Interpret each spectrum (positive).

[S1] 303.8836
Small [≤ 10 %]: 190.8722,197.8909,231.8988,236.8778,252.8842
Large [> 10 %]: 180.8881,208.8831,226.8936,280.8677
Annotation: Reads as inorganic or metal-containing ion. It comes off at 14.3 min.

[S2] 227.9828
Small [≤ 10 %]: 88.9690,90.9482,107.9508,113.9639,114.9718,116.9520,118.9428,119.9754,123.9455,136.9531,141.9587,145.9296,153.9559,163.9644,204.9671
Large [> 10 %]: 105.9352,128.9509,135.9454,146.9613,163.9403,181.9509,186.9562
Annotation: Reads as inorganic or metal-containing ion. It comes off at 14.3 min.

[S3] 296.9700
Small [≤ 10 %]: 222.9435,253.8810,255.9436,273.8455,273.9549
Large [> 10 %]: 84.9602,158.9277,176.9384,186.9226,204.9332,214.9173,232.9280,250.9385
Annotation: Reads as inorganic or metal-containing ion. It comes off at 14.2 min.

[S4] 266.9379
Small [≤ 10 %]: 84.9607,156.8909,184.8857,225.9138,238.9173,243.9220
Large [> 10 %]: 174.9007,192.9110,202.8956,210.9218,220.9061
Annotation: Reads as inorganic or metal-containing ion. It comes off at 14.3 min.

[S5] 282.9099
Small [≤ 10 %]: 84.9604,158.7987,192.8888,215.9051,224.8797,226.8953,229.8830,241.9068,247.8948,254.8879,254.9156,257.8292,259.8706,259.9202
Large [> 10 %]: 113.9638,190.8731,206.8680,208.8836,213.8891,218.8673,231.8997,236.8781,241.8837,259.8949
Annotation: Reads as inorganic or metal-containing ion. It comes off at 14.3 min.

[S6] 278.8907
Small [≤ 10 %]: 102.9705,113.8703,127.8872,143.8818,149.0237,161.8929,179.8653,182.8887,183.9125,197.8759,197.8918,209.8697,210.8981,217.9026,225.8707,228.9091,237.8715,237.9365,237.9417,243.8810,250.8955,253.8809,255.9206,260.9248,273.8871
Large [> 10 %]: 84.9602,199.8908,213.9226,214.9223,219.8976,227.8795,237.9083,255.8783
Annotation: Reads as inorganic or metal-containing ion. It comes off at 14.2 min.

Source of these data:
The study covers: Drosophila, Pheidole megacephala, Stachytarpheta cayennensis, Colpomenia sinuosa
Acquired on: Q Exactive
Preparation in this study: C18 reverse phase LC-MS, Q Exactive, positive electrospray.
Extract: methanol-water (7:3)
Latitude and longitude as deposited: 21.62 N, 158.01 W
Method: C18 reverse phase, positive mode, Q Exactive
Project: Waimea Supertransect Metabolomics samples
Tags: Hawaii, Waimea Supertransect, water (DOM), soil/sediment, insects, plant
